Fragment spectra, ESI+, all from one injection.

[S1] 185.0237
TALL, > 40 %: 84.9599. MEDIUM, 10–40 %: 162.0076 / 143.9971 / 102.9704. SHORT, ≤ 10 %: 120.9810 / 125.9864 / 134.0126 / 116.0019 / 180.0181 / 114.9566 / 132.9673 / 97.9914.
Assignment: Likely calcium adduct ion: CaC5H9N2O3+. Eluted at 596 s.

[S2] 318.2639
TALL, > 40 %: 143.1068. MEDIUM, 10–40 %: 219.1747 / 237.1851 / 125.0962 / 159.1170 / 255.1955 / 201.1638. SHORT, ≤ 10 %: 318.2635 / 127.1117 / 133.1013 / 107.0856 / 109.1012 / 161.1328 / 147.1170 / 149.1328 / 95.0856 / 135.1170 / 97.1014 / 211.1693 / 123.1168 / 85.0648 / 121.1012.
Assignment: Best ion formula, uncertain: C17H36NO4+. Eluted at 520 s.
Peak assignments: 107.0856 C8H11+; 109.1012 C8H13+; 125.0962 C8H13O+ loss of C9H23NO3; 127.1117 C8H15O+ loss of C9H21NO3; 133.1013 C10H13+ loss of C7H23NO4; 143.1068 C8H15O2+ loss of C9H21NO2; 159.1170 C12H15+ loss of C5H21NO4; 161.1328 C12H17+ loss of C5H19NO4; 201.1638 C15H21+ loss of C2H15NO4; 219.1747 C15H23O+ loss of C2H13NO3; 237.1851 C15H25O2+ loss of C2H11NO2; 255.1955 C15H27O3+ loss of C2H9NO; 318.2635 C17H36NO4+ precursor

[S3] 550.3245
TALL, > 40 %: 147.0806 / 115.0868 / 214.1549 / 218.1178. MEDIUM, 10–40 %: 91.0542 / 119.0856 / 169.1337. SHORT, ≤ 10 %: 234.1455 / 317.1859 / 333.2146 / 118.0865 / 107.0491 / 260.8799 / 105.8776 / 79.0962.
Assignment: Best ion formula, uncertain: C27H44N5O7+. Eluted at 588 s.
Peak assignments: 91.0542 C7H7+; 115.0868 C5H11N2O+; 118.0865 C5H12NO2+; 119.0856 C9H11+; 147.0806 C10H11O+; 169.1337 C9H17N2O+; 214.1549 C10H20N3O2+; 218.1178 C13H16NO2+; 234.1455 C9H20N3O4+; 317.1859 C18H25N2O3+; 333.2146 C14H29N4O5+

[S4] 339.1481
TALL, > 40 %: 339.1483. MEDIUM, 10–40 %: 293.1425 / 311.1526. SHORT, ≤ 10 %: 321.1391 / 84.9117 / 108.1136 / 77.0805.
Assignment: Likely metal adduct ion. Eluted at 586 s.

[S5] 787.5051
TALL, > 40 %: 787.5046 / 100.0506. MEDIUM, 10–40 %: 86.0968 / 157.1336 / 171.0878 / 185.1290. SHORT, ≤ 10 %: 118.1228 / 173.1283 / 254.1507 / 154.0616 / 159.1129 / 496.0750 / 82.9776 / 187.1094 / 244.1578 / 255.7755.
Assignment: Small ions: 159.1129 C7H15N2O2+, 118.1228 C6H16NO+, 100.0506 C3H6N3O+, 86.0968 C5H12N+. Eluted at 595 s.

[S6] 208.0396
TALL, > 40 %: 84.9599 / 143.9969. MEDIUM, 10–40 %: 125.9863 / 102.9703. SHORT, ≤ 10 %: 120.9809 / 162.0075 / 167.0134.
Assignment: Likely calcium adduct ion: CaC7H10N3O2+. Eluted at 553 s.

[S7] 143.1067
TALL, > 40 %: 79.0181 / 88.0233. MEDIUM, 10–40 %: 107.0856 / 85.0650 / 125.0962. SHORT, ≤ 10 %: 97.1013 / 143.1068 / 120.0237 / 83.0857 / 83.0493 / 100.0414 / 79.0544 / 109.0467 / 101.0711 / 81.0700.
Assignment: C8H15O2+; most likely C8H14O2 as [M+H]+. No structure assigned. Some main peaks are unassigned, so the spectrum may be mixed. Eluted at 519 s.

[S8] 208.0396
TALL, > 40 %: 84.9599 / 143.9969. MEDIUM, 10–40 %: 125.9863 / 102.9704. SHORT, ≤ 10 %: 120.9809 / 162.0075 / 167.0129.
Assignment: Likely calcium adduct ion: CaC7H10N3O2+. Eluted at 579 s.

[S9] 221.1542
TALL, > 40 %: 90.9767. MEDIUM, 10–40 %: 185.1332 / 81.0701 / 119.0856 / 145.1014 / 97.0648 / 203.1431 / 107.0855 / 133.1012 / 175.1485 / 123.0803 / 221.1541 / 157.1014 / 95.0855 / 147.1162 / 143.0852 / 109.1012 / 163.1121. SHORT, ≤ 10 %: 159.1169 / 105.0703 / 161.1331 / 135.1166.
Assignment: The ion is C14H21O2+. Eluted at 535 s.
Peak assignments: 81.0701 C6H9+ loss of C8H12O2; 95.0855 C7H11+ loss of C7H10O2; 97.0648 C6H9O+ loss of C8H12O; 105.0703 C8H9+ loss of C6H12O2; 107.0855 C8H11+ loss of C6H10O2; 109.1012 C8H13+ loss of C6H8O2; 119.0856 C9H11+ loss of C5H10O2; 123.0803 C8H11O+ loss of C6H10O; 133.1012 C10H13+ loss of C4H8O2; 135.1166 C10H15+ loss of C4H6O2; 143.0852 C11H11+ loss of C3H10O2; 145.1014 C11H13+ loss of C3H8O2; 147.1162 C11H15+ loss of C3H6O2; 157.1014 C12H13+ loss of C2H8O2; 159.1169 C12H15+ loss of C2H6O2; 161.1331 C12H17+ loss of C2H4O2; 163.1121 C11H15O+ loss of C3H6O; 175.1485 C13H19+ loss of CH2O2; 185.1332 C14H17+ loss of 2 H2O; 203.1431 C14H19O+ loss of H2O; 221.1541 C14H21O2+ precursor

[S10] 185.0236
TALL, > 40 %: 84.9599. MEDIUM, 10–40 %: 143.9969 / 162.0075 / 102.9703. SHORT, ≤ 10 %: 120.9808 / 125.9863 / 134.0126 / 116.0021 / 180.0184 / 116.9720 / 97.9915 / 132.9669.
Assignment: Likely calcium adduct ion: CaC5H9N2O3+. Eluted at 552 s.

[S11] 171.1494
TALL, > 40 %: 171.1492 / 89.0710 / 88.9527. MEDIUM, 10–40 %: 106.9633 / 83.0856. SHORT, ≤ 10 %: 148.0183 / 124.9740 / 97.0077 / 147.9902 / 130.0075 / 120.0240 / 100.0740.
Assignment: C9H19N2O+; most likely C9H18N2O as [M+H]+. No structure assigned. Eluted at 534 s.

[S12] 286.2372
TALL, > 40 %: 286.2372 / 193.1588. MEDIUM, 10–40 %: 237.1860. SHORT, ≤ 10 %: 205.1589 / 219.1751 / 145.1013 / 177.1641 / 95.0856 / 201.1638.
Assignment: Best ion formula, uncertain: C16H32NO3+. Eluted at 581 s.
Peak assignments: 95.0856 C7H11+ loss of C9H21NO3; 145.1013 C11H13+ loss of C5H19NO3; 177.1641 C13H21+ loss of C3H11NO3; 193.1588 C13H21O+ loss of C3H11NO2; 201.1638 C15H21+ loss of CH11NO3; 205.1589 C14H21O+ loss of C2H11NO2; 219.1751 C15H23O+ loss of CH9NO2; 237.1860 C15H25O2+ loss of CH7NO; 286.2372 C16H32NO3+ precursor

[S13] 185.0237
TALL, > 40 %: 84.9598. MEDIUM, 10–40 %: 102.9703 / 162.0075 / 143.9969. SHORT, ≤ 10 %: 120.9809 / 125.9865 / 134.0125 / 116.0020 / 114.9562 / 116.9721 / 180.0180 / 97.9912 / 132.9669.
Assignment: Likely calcium adduct ion: CaC5H9N2O3+. Eluted at 630 s.

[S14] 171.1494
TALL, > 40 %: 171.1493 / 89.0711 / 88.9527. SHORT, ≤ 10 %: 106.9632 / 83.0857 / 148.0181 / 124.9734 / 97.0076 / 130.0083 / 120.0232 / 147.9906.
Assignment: C9H19N2O+; most likely C9H18N2O as [M+H]+. No structure assigned. Eluted at 580 s.
Peak assignments: 83.0857 C6H11+ loss of C3H8N2O; 89.0711 C3H9N2O+ loss of C6H10; 171.1493 C9H19N2O+ precursor

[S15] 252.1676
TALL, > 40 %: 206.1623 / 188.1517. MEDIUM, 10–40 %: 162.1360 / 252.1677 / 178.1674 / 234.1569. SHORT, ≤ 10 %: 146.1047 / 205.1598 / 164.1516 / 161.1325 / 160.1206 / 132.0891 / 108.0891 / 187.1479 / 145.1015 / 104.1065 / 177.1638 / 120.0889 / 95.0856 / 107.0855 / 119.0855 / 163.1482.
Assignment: Best ion formula, uncertain: C15H23O3+. The selected precursor is its M+1 isotope peak. Eluted at 589 s.

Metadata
Species: Fusarium culmorum
MS platform: Q-Exactive
Preparation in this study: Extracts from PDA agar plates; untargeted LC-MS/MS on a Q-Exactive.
Treatment: monoculture
Medium: PDA agar
Title: Fusarium - Serratia Interaction
